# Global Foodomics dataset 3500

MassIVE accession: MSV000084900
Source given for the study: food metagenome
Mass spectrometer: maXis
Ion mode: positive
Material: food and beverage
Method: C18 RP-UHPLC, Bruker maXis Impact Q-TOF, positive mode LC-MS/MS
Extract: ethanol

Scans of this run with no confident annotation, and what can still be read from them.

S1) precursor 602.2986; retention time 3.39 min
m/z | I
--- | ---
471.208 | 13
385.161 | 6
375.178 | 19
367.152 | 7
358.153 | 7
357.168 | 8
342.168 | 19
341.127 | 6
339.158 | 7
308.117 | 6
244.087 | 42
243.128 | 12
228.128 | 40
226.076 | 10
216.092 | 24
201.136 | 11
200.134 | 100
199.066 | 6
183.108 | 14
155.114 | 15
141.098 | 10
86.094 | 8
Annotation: Ion formula probably C31H42N3O9+. What was isolated is the M+2 isotope of that ion.

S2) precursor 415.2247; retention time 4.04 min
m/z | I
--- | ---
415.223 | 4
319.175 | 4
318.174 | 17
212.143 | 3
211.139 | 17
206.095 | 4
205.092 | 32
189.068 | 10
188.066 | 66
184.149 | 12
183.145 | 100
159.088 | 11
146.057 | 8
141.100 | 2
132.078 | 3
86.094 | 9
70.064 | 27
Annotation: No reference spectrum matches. Formula: undetermined. Low-mass fragments fit 70.064 C4H8N+. Possible markers: 70.064 (proline immonium).

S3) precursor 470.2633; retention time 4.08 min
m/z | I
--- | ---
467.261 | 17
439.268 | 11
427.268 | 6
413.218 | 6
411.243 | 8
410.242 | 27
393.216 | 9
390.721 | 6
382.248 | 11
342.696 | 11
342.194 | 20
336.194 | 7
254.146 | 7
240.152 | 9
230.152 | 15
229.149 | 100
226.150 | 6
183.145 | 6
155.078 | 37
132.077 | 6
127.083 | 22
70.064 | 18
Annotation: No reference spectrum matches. Formula: undetermined. Neutral losses: C2H4O2 to 410.242. Low-mass fragments fit 70.064 C4H8N+. Possible markers: 70.064 (proline immonium).

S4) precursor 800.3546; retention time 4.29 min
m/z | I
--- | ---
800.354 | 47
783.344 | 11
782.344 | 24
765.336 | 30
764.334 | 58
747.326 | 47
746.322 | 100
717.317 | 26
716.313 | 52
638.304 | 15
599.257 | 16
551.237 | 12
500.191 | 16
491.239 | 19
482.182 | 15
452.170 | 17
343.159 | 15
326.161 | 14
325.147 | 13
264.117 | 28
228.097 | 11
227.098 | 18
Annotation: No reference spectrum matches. Formula: undetermined. Neutral losses: H2O to 782.344, 2 H2O to 764.334, 3 H2O to 746.322, C6H10O5 to 638.304.

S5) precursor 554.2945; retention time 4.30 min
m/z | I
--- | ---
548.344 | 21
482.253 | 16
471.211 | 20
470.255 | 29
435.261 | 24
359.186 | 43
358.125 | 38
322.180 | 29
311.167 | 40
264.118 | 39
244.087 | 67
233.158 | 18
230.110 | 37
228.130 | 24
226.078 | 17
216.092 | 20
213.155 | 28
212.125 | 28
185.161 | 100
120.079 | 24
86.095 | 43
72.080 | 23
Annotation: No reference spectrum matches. Formula: undetermined. Low-mass fragments fit 72.080 C4H10N+.

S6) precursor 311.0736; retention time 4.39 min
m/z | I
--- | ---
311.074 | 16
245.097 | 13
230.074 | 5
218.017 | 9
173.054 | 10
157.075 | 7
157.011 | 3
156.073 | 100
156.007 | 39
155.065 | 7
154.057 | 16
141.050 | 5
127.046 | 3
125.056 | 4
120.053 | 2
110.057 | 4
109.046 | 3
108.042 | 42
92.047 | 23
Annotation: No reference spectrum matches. Formula: undetermined.

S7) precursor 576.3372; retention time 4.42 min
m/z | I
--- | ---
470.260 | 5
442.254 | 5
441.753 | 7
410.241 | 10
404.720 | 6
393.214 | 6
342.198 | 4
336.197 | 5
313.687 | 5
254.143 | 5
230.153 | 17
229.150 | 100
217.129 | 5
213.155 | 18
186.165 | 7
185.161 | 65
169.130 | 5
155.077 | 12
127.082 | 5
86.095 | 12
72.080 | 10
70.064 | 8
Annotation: Ion formula probably C29H46N5O7+. This scan alone may not settle the call. Some main peaks are unassigned, so the spectrum may be mixed.

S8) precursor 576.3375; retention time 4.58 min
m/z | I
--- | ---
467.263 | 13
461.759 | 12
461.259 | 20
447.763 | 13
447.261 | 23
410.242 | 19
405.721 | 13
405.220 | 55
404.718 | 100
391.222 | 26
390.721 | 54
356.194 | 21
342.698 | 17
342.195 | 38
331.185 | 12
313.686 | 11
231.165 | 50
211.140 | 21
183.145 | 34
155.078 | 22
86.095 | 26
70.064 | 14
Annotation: Ion formula probably C29H46N5O7+. This scan alone may not settle the call. Some main peaks are unassigned, so the spectrum may be mixed.

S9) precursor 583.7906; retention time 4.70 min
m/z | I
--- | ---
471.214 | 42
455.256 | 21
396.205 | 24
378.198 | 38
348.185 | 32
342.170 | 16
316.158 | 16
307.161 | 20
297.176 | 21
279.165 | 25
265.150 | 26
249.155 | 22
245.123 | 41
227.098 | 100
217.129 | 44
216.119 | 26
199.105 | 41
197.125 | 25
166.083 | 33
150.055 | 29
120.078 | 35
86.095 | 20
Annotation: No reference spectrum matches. Formula: undetermined.

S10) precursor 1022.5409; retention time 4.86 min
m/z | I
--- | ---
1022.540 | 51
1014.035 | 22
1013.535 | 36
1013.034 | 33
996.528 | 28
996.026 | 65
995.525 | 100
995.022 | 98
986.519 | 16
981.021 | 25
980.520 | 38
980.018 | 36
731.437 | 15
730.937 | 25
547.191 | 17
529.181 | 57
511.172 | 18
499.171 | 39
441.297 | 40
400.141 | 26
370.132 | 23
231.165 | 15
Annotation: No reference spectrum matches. Formula: undetermined. Neutral losses: HCN to 995.525, 2 H2O to 986.519.

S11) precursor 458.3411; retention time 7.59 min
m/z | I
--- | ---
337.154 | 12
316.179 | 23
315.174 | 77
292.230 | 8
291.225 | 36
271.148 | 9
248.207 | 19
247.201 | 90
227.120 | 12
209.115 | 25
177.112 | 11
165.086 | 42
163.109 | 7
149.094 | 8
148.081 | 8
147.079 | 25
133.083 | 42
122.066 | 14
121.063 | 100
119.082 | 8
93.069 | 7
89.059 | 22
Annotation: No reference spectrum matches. Formula: undetermined. Low-mass fragments fit 93.069 C7H9+, 89.059 C4H9O2+. Possible markers: 89.059 (polyethylene glycol unit).

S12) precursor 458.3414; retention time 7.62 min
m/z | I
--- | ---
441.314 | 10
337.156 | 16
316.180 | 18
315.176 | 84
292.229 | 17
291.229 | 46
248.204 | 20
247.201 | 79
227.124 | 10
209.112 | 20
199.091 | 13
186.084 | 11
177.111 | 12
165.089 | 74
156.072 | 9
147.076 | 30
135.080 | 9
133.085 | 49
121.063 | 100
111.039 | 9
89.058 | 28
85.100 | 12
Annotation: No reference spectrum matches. Formula: undetermined. Neutral losses: NH3 to 441.314. Low-mass fragments fit 147.076 C5H11N2O3+.

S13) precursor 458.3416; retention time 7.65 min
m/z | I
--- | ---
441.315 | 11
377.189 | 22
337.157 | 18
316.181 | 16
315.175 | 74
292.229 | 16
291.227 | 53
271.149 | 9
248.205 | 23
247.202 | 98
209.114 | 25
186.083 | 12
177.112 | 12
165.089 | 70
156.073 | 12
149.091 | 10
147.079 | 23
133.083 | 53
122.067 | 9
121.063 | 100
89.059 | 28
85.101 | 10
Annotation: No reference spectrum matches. Formula: undetermined. Neutral losses: NH3 to 441.315. Low-mass fragments fit 149.091 C5H13N2O3+, 85.101 C6H13+.

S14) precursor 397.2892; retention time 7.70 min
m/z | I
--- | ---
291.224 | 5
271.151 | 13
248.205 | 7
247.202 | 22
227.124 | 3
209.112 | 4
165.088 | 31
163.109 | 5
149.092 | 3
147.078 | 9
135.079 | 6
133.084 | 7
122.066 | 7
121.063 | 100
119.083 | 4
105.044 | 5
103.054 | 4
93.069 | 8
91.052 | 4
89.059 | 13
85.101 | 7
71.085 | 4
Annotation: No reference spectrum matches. Formula: undetermined. Low-mass fragments fit 93.069 C7H9+, 85.101 C6H13+.

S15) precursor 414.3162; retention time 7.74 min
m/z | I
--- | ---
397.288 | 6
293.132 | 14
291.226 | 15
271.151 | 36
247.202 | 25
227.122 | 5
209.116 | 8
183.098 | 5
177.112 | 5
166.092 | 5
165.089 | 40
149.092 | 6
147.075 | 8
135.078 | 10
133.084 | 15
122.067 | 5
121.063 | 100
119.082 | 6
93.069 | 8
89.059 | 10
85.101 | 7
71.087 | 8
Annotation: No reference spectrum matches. Formula: undetermined. Low-mass fragments fit 147.075 C5H11N2O3+, 89.059 C4H9O2+, 85.101 C6H13+.

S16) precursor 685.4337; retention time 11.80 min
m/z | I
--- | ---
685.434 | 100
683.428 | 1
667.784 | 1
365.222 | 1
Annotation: Composition C42H63NaO4P+; not identified further. This ion alone may not settle the call.

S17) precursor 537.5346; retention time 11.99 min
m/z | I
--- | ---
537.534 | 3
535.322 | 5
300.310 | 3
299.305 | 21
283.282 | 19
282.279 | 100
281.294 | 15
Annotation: Tentatively N-[2-(hexadecanoylamino)ethyl]hexadecanamide, CCCCCCCCCCCCCCCC(=O)NCCNC(=O)CCCCCCCCCCCCCCC or a related isomer (C34H68N2O2, [M+H]+). Class: Fatty Acyls. Estimated probability 0.68.
Fragment ions: 537.534 C34H69N2O2+ precursor | 299.305 C18H39N2O+ | 282.279 C18H36NO+ | 281.294 C18H37N2+
Ranked candidates for C34H68N2O2 [M+H]+: N-[2-(hexadecanoylamino)ethyl]hexadecanamide, CCCCCCCCCCCCCCCC(=O)NCCNC(=O)CCCCCCCCCCCCCCC (0.68) | none of these (0.32)

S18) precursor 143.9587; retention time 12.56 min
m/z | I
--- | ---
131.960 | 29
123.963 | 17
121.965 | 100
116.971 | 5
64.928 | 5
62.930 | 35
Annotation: Reads as inorganic or metal-containing ion. Estimated probability 0.80.

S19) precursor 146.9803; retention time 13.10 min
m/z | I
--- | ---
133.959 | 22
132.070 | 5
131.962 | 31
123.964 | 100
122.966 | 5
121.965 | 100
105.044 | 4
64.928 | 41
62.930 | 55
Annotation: Reads as inorganic or metal-containing ion. Estimated probability 0.80.

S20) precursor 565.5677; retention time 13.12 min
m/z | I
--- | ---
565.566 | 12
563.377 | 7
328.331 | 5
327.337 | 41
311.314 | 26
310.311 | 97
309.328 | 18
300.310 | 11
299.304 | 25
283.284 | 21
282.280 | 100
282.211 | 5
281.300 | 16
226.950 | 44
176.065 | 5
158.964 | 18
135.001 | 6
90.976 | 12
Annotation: [M+H]+ of C36H72N2O2; probably N-[2-(hexadecanoylamino)ethyl]octadecanamide, CCCCCCCCCCCCCCCCCC(=O)NCCNC(=O)CCCCCCCCCCCCCCC or a near isomer. This scan alone may not settle the call. Estimated probability 0.71.
Fragment ions: 565.566 C36H73N2O2+ precursor | 327.337 C20H43N2O+ | 310.311 C20H40NO+ | 309.328 C20H41N2+ | 299.304 C18H39N2O+ | 282.280 C18H36NO+
Ranked candidates for C36H72N2O2 [M+H]+: N-[2-(hexadecanoylamino)ethyl]octadecanamide, CCCCCCCCCCCCCCCCCC(=O)NCCNC(=O)CCCCCCCCCCCCCCC (0.71) | none of these (0.29)
